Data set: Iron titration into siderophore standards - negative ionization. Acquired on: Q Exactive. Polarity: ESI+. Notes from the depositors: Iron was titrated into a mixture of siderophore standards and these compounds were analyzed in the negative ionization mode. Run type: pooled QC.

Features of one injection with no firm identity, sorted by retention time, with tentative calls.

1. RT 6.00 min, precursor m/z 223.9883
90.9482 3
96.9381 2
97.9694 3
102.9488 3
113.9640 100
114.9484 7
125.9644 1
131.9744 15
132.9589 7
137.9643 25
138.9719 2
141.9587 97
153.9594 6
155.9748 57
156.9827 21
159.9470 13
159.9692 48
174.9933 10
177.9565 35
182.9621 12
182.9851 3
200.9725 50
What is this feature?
Reads as inorganic or metal-containing ion.

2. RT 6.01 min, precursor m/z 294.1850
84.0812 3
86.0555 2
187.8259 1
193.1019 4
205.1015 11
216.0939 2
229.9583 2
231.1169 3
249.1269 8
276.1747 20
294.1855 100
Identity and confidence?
Tentatively E-10-Hydroxyamitriptyline, CN(C)CCC=C1c2ccccc2CC(O)c2ccccc21 (C20H23NO, [M+H]+). Class: Dibenzocycloheptenes.
Peak formulas, by exact mass: 84.0812 C5H10N+ | 193.1019 C15H13+ | 205.1015 C16H13+ loss of C4H11NO | 216.0939 C17H12+• | 231.1169 C18H15+ loss of C2H9NO | 249.1269 C18H17O+ loss of C2H7N | 276.1747 C20H22N+ loss of H2O | 294.1855 C20H24NO+ precursor
Candidates for C20H23NO [M+H]+, with the chance of each: E-10-Hydroxyamitriptyline, CN(C)CCC=C1c2ccccc2CC(O)c2ccccc21 0.56 | CN(C)CCCC1(O)C=c2ccccc2=Cc2ccccc21 0.10 | other 0.34

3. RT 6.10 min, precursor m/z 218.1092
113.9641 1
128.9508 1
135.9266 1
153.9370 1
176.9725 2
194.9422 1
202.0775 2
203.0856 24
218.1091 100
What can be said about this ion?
Formula candidates: C12H13FN3+ 0.38.

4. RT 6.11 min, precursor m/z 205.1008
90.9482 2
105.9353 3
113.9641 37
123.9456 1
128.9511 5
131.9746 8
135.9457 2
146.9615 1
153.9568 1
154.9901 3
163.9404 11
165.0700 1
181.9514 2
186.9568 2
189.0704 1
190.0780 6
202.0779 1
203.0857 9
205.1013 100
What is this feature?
Composition C16H13+; not identified further. Possibly formed in the source.

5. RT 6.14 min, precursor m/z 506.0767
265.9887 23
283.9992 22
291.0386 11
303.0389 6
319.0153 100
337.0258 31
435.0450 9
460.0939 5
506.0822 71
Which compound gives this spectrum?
Formula candidates: C15H22N3NaO13P+ 0.19.

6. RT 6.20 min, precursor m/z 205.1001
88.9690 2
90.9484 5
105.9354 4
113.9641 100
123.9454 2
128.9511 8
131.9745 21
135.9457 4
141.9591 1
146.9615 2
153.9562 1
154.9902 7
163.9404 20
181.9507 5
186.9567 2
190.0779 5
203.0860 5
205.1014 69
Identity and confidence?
Reads as inorganic or metal-containing ion.

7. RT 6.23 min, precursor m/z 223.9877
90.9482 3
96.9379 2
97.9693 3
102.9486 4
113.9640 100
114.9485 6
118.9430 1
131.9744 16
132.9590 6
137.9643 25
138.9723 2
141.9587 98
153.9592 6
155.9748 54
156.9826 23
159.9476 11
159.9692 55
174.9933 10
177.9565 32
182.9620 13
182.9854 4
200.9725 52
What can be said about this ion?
Reads as inorganic or metal-containing ion.

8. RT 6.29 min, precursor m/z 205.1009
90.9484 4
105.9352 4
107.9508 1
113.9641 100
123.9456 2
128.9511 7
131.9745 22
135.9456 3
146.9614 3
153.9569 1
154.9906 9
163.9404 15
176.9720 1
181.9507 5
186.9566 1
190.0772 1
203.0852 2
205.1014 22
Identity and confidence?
Composition C16H13+; not identified further. Possibly formed in the source. Much of the strong signal is not assigned to this ion.

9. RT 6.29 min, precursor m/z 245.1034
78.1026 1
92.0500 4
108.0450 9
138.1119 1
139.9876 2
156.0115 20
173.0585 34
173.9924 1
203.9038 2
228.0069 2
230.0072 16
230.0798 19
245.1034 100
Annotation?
Not annotated.

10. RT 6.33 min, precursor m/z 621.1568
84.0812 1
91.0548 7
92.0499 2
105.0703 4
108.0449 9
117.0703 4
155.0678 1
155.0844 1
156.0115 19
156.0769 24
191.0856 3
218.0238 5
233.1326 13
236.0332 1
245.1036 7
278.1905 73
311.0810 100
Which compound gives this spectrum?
Composition C24H29N8O8S2+; not identified further. A better scan would help confirm this.
Peak formulas, by exact mass: 91.0548 C7H7+ | 105.0703 C8H9+ | 108.0449 C6H6NO+ | 117.0703 C9H9+ | 156.0115 C6H6NO2S+ | 156.0769 C6H10N3O2+

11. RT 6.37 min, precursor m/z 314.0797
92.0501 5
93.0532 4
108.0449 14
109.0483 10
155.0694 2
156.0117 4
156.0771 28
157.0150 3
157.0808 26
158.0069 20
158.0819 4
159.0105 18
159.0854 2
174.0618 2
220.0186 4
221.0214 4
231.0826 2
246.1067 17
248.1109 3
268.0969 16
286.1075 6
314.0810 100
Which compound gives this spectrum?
Not annotated.

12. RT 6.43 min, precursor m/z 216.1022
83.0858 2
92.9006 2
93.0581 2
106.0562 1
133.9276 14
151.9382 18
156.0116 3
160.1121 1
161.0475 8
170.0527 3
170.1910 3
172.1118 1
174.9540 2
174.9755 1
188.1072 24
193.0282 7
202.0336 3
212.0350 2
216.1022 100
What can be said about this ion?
Tentative composition C13H14NO2+. This spectrum alone may not be enough to confirm it.

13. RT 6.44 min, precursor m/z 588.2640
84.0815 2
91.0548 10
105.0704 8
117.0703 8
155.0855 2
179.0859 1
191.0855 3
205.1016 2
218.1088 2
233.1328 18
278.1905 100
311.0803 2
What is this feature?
Formula candidates: C27H42NO13+ 0.43.

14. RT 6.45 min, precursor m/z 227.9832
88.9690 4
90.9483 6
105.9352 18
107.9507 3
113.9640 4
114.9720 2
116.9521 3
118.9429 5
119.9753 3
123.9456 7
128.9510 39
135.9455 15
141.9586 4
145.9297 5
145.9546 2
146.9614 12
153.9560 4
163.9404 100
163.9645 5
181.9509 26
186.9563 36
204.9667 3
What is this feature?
Reads as inorganic or metal-containing ion.

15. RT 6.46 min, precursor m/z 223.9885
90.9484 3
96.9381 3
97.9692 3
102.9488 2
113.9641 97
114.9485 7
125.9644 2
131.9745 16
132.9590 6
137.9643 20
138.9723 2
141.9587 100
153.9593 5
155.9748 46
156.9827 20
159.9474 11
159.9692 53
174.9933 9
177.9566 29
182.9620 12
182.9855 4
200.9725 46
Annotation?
Reads as inorganic or metal-containing ion.

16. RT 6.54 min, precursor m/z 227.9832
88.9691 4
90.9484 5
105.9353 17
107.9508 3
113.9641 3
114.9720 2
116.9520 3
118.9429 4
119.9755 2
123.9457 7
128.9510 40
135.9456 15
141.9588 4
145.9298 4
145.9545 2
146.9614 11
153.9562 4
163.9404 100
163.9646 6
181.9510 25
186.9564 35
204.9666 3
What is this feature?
Reads as inorganic or metal-containing ion.

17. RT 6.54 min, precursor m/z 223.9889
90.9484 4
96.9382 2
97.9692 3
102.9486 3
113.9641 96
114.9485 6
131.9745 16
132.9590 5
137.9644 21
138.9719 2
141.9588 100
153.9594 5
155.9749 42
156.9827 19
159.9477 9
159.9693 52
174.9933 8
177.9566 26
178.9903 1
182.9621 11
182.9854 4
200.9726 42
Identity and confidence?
Reads as inorganic or metal-containing ion.

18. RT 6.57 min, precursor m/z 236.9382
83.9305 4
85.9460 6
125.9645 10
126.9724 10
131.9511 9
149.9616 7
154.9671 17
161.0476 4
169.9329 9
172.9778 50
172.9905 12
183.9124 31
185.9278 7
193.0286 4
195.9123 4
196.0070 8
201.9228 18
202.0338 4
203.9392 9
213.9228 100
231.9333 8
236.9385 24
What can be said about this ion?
Reads as inorganic or metal-containing ion.

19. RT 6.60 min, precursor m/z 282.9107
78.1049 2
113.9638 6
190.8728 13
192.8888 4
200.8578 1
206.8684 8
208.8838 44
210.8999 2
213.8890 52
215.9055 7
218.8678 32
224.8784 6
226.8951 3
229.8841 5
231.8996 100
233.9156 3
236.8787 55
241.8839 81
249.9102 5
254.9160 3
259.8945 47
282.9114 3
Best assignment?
Reads as inorganic or metal-containing ion.

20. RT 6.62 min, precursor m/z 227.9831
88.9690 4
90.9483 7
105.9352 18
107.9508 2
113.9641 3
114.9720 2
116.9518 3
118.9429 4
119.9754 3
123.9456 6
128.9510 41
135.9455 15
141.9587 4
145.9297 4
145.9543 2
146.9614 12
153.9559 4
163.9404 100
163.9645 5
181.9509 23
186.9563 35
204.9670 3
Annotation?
Reads as inorganic or metal-containing ion.

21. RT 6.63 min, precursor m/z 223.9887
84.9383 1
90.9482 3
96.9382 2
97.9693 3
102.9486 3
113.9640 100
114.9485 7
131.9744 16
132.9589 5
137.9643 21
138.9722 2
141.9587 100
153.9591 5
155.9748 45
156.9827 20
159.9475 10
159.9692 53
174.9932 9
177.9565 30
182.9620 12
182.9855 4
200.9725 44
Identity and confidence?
Reads as inorganic or metal-containing ion.

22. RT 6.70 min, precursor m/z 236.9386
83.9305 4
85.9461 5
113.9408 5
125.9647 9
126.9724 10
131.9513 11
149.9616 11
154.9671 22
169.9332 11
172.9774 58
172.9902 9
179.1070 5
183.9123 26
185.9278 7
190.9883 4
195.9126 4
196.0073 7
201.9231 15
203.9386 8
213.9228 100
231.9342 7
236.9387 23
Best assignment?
Reads as inorganic or metal-containing ion.
